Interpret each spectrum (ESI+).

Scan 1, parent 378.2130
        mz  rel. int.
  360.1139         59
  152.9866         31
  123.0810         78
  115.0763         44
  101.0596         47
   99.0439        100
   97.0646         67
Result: C17H32NO8+; most likely C17H28O8 as [M+NH4]+. No structure assigned. Estimated probability 0.74. Retention 4 s.
Annotated peaks: m/z 97.0646 C6H9O+ | m/z 99.0439 C5H7O2+ | m/z 101.0596 C5H9O2+ | m/z 115.0763 C6H11O2+ | m/z 123.0810 C8H11O+

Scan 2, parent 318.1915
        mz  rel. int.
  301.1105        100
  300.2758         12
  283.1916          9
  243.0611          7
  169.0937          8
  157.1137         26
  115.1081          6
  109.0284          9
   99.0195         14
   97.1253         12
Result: The ion is C15H28NO6+. This scan alone may not settle the call. Some main peaks are unassigned, so the spectrum may be mixed. Retention 9 s.

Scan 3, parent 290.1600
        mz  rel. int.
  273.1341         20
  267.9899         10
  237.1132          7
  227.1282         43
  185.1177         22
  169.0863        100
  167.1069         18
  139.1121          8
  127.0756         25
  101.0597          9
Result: C13H24NO6+; most likely C13H20O6 as [M+NH4]+. No structure assigned. Estimated probability 0.82. Retention 11 s.
Annotated peaks: m/z 101.0597 C5H9O2+ | m/z 127.0756 C7H11O2+ | m/z 139.1121 C9H15O+ | m/z 167.1069 C10H15O2+ | m/z 169.0863 C9H13O3+ | m/z 185.1177 C10H17O3+ | m/z 227.1282 C12H19O4+ | m/z 237.1132 C13H17O4+ | m/z 273.1341 C13H21O6+

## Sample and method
MS platform: LTQ Velos ETD
Method: lipidomics LC-MS/MS positive mode
Run type: blank
Dataset: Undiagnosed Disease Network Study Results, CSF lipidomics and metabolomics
